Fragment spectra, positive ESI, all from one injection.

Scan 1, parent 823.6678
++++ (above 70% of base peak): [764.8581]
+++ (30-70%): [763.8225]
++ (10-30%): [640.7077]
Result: Composition C46H93N2NaO6P+; not identified further. A better scan would help confirm this. Much of the strong signal is not assigned to this ion. Elutes at 1439 s.

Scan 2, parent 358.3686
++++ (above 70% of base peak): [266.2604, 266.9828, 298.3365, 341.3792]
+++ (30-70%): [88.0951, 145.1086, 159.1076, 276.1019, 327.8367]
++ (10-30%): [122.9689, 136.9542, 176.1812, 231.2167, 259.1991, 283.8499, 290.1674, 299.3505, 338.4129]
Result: Ion formula probably C22H48NO2+. Elutes at 1440 s.

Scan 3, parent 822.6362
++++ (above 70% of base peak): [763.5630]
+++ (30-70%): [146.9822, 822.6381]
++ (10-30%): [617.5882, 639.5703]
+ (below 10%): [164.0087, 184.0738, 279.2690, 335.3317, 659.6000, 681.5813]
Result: Ion C46H90NNaO7P+, likely [M+Na]+ of C46H90NO7P; structure open. Elutes at 1441 s.
Assigned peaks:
822.6381 C46H90NNaO7P+ (precursor)
763.5630 C43H81NaO7P+
335.3317 C23H43O+
146.9822 C2H5NaO4P+

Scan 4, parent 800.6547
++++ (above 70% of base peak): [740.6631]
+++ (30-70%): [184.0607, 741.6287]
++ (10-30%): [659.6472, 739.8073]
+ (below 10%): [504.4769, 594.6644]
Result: Ion formula probably C46H91NO7P+. A better scan would help confirm this. Elutes at 1443 s.

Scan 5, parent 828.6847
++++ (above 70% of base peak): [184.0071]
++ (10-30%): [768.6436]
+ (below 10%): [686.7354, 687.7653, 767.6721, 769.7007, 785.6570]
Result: Ion formula probably C48H95NO7P+. A better scan would help confirm this. Elutes at 1444 s.

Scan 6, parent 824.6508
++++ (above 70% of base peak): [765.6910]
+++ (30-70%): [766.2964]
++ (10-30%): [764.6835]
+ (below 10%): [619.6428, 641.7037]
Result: Ion formula probably C46H92NNaO7P+. This ion alone may not settle the call. Much of the strong signal is not assigned to this ion. Elutes at 1449 s.

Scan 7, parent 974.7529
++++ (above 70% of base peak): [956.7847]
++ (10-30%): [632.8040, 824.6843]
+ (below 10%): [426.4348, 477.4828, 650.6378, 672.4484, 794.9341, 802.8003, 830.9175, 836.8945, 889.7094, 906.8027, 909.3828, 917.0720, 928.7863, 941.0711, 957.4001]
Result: Ion formula probably C54H104NO13+. A better scan would help confirm this. Much of the strong signal is not assigned to this ion. Elutes at 1451 s.

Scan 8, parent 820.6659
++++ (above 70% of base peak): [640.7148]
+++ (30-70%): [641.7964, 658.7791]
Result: Ion formula probably C47H91NNaO8+. This ion alone may not settle the call. Elutes at 1452 s.

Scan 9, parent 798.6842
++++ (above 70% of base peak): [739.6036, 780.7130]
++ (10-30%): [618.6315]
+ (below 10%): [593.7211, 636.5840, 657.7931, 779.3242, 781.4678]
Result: Ion formula probably C47H92NO8+. Elutes at 1453 s.

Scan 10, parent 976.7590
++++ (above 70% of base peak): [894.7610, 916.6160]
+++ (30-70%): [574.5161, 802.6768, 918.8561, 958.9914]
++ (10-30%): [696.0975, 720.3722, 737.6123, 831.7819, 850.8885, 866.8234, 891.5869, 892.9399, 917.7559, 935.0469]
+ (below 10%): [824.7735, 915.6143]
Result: Ion formula probably C54H104NO13+. What was isolated is the M+2 isotope of that ion. Elutes at 1456 s.

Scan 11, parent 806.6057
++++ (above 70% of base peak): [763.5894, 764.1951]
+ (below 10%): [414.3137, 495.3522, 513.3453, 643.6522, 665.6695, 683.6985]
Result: Ion formula probably C45H86NNaO7P+. This ion alone may not settle the call. Elutes at 1459 s.

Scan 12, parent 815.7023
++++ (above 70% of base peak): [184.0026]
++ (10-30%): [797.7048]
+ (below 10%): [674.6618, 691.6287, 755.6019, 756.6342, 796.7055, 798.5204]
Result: Ion formula probably C47H96N2O6P+. Elutes at 1460 s.

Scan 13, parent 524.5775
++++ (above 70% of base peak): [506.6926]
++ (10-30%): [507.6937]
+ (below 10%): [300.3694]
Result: Ion formula probably C35H74NO+. A better scan would help confirm this. Elutes at 1462 s.

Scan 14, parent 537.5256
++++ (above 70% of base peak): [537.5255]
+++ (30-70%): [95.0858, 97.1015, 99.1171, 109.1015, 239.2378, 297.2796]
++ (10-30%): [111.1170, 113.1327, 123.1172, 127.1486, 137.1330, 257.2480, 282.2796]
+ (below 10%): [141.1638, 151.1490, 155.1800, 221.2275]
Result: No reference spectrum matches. Formula candidates: C35H69O3+, score 0.87. Top candidate: [M+H]+ of C35H68O3. Under C35H69O3+: fragments: 297.2796 C19H37O2+, 257.2480 C16H33O2+, 239.2378 C16H31O+, 221.2275 C16H29+, 155.1800 C11H23+, 151.1490 C11H19+, 141.1638 C10H21+, 137.1330 C10H17+, 127.1486 C9H19+, 123.1172 C9H15+, 113.1327 C8H17+, 111.1170 C8H15+, 109.1015 C8H13+, 99.1171 C7H15+, 97.1015 C7H13+, 95.0858 C7H11+. Elutes at 1463 s.

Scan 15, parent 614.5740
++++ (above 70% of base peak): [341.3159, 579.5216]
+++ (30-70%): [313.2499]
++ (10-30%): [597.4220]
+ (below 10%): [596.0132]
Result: Ion formula probably C37H76NO5+. A better scan would help confirm this. Elutes at 1465 s.

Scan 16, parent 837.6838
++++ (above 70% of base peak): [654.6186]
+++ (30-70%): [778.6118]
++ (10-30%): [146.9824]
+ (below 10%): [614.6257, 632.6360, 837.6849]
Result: Probably SM 42:1;O2, C47H95N2O6P, as [M+Na]+. Elutes at 1466 s.
Assigned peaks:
837.6849 C47H95N2NaO6P+ (precursor)
778.6118 C44H86NNaO6P+
146.9824 C2H5NaO4P+

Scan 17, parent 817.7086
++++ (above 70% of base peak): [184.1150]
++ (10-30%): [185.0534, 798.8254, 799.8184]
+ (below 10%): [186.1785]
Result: Ion formula probably C47H96N2O6P+. What was isolated is the M+2 isotope of that ion. Elutes at 1467 s.

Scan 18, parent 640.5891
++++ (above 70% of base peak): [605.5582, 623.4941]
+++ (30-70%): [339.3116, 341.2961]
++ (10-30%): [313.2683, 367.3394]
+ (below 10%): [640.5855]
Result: Composition C39H78NO5+; not identified further. Elutes at 1467 s.

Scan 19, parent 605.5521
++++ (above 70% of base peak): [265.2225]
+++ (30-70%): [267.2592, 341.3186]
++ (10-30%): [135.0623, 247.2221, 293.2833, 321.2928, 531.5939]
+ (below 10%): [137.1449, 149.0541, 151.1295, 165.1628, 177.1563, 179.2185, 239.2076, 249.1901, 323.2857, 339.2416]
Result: Ion formula probably C39H73O4+. Much of the strong signal is not assigned to this ion. Elutes at 1468 s.

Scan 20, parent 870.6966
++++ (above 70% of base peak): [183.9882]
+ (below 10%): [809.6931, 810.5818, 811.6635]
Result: Ion formula probably C50H97NO8P+. Elutes at 1469 s.

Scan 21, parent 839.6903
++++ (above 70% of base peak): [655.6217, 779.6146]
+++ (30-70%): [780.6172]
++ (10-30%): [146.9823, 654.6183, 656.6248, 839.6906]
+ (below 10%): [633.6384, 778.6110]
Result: Ion formula probably C47H95N2NaO6P+. What was isolated is the M+2 isotope of that ion. Elutes at 1470 s.

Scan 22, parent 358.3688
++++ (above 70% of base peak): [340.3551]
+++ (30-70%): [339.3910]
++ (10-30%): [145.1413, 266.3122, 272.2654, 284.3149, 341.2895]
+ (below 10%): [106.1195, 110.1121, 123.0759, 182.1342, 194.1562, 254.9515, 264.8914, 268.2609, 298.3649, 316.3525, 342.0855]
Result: Ion formula probably C22H48NO2+. Elutes at 1473 s.

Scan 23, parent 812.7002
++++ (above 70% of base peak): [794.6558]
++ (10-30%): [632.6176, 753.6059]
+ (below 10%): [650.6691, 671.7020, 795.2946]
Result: Composition C48H94NO8+; not identified further. A better scan would help confirm this. Elutes at 1474 s.

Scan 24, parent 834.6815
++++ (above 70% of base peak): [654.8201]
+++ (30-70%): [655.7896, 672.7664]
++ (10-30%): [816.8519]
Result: Composition C48H93NNaO8+; not identified further. This ion alone may not settle the call. Elutes at 1475 s.

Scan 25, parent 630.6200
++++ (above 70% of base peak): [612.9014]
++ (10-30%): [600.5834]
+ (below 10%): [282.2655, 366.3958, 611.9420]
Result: Composition C42H80NO2+; not identified further. A better scan would help confirm this. Much of the strong signal is not assigned to this ion. Elutes at 1477 s.

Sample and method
Species: Homo sapiens
Instrument: LTQ Orbitrap Velos
Preparation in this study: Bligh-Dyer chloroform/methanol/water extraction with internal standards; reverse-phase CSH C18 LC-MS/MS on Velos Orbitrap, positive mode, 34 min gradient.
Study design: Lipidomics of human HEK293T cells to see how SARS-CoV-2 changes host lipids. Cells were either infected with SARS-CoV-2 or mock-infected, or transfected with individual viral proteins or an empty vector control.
Run details: material: cells; strain: HEK293T; time: 48 h; treatment: viral protein orf6 plasmid
Project: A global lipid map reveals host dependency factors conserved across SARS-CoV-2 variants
